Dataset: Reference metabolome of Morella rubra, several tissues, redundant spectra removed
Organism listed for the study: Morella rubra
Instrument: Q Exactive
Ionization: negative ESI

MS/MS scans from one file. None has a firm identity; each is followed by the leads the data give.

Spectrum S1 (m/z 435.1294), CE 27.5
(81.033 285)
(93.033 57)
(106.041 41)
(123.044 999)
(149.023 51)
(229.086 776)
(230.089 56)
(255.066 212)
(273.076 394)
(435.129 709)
Ion formula probably C21H23O10-. The call may need more than this one scan. Estimated probability 0.58.
Peak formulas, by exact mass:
m/z 435.129 precursor
m/z 273.076 C15H13O5-
m/z 255.066 C15H11O4-
m/z 229.086 C14H13O3-
Candidates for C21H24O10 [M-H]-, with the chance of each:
O=C(O)c1c(O)cccc1CCc1ccc(O)c(OC2OC(CO)C(O)C(O)C2O)c1 (11%)
something else (89%)

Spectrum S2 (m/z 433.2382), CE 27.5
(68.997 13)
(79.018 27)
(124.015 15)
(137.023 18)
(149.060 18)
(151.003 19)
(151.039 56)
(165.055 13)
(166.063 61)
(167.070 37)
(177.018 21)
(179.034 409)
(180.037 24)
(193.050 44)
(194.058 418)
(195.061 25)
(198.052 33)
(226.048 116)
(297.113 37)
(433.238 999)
Ion formula probably C28H33O4-. Estimated probability 0.56.
Peak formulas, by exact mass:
m/z 433.238 precursor
m/z 297.113 C18H17O4-
m/z 194.058 C10H10O4-•
m/z 193.050 C10H9O4-
m/z 179.034 C9H7O4-
m/z 166.063 C9H10O3-•
m/z 149.060 C9H9O2-
Candidates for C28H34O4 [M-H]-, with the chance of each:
COc1c(C)c(O)c(C)c(O)c1C(=O)C1CC=C(CCC=C(C)C)CC1c1ccccc1 (14%)
COc1c(C)c(O)c(C)c(O)c1C(=O)C1CC(CCC=C(C)C)=CCC1c1ccccc1 (10%)
COc1c(C)c(O)c(C)c(O)c1C(=O)C1C(CC=C(C)C)C(C)=CCC1c1ccccc1 (8%)
COc1c(C)c(O)c(C)c(O)c1C(=O)C1CC=C(C)C(CC=C(C)C)C1c1ccccc1 (7%)
something else (61%)

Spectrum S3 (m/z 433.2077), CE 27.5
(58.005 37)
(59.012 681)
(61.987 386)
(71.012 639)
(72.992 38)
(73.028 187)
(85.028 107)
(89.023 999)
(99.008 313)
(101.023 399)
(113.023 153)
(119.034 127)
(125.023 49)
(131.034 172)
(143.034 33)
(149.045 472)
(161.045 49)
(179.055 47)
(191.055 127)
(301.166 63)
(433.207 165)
Ion formula probably C20H33O10-. The call may need more than this one scan.
